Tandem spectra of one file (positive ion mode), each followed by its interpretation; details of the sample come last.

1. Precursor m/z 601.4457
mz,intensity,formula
107.0536,1,
124.0848,1,
133.0827,1,
157.0992,2,
159.1153,2,
197.1329,1,
257.1890,1,
275.2810,2,
317.1730,16,
318.1797,3,
411.3619,100,C29H47O+
412.2887,1,
412.3681,37,
413.3725,3,
427.3565,1,
598.4402,2,
599.4316,2,
599.4828,1,
601.4443,19,precursor
Annotation?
Tentative composition C37H61O6+. This scan alone may not settle the call. Observed at 9.1 min.

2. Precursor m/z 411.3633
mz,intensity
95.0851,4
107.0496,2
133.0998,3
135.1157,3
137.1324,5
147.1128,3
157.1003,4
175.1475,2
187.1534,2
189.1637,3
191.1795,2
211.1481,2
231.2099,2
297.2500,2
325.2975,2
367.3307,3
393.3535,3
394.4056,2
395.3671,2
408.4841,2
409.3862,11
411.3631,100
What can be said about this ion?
Composition C29H47O+; not identified further. This scan alone may not settle the call. Observed at 9.2 min.

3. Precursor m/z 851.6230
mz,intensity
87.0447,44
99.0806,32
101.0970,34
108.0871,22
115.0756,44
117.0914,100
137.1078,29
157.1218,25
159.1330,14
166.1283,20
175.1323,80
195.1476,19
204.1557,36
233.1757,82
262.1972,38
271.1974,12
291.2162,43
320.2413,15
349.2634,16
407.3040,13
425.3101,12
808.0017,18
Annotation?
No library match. No formula scored well. Low-mass fragments fit 137.1078 C8H13N2+, 117.0914 C6H13O2+, 115.0756 C6H11O2+, 99.0806 C6H11O+. Observed at 9.2 min.

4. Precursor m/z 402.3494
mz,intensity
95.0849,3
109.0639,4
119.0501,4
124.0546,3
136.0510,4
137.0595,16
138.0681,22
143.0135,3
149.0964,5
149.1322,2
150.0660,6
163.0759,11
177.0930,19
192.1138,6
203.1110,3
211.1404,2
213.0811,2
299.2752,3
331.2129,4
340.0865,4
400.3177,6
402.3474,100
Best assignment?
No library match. No formula scored well. Low-mass fragments fit 150.0660 C7H8N3O+, 149.1322 C11H17+, 149.0964 C10H13O+. Observed at 9.2 min.

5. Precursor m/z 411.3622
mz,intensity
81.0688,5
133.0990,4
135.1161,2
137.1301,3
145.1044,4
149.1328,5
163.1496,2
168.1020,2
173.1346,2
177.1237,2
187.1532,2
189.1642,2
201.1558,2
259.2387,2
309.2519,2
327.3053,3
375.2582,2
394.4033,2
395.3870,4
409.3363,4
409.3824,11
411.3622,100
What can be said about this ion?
Tentative composition C29H47O+. Observed at 9.2 min.

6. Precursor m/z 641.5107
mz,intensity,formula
106.0486,14,
145.0611,16,C5H9N2O3+
163.0715,7,C5H11N2O4+
237.2210,47,C16H29O+
238.2260,6,
266.2477,10,C17H32NO+
267.2512,6,
294.2430,100,C18H32NO2+
295.2473,14,
308.2579,4,C19H34NO2+
312.2534,21,C18H34NO3+
313.2575,6,
330.2650,14,C18H36NO4+
381.2756,13,C21H37N2O4+
399.2847,30,C21H39N2O5+
400.2897,6,
417.2945,9,
536.4675,10,C33H62NO4+
537.4684,5,
623.4995,41,C36H67N2O6+ (loss of H2O)
624.5022,16,
641.5092,53,precursor
Which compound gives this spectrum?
Likely formula C36H68N2O7 ([M+H]+, ion C36H69N2O7+). Observed at 9.2 min.
Ranked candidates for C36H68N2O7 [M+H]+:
14% Topostin D (D640), CCCCCCCCCCCCCC(CC(=O)NCC(=O)NC(CO)C(=O)O)OC(=O)CCCCCCCCCCCC(C)C
14% CC(C)CCCCCCCCCCCC(=O)OC(CCCCCCCCCCC(C)C)CC(=O)NCC(=O)NC(CO)C(=O)O
4% NAGlySer 15:0/16:0, CCCCCCCCCCCCCCC(=O)OC(CCCCCCCC)CCCCCCC(=O)NCC(=O)NC(CO)C(=O)O
68% none of these

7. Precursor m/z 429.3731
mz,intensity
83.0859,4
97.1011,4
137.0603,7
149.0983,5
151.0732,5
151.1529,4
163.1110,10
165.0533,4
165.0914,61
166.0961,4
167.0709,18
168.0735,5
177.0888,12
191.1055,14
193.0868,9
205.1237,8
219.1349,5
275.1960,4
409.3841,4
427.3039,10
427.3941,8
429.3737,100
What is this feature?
Composition C29H49O2+; not identified further. Observed at 9.2 min.

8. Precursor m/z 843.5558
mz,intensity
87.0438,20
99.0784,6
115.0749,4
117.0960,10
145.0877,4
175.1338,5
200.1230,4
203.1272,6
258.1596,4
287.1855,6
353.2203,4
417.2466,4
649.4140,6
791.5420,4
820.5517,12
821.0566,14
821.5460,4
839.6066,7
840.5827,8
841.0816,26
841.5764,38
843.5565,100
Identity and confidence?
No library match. No formula scored well. Low-mass fragments fit 87.0438 C4H7O2+. Observed at 9.2 min.

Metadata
Source: Homo sapiens
MS platform: maXis
Preparation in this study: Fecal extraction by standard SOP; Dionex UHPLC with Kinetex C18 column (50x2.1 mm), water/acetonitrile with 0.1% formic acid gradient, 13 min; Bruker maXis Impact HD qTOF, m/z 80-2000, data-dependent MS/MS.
Run details: material: feces
Study: Danone fermentation study
MassIVE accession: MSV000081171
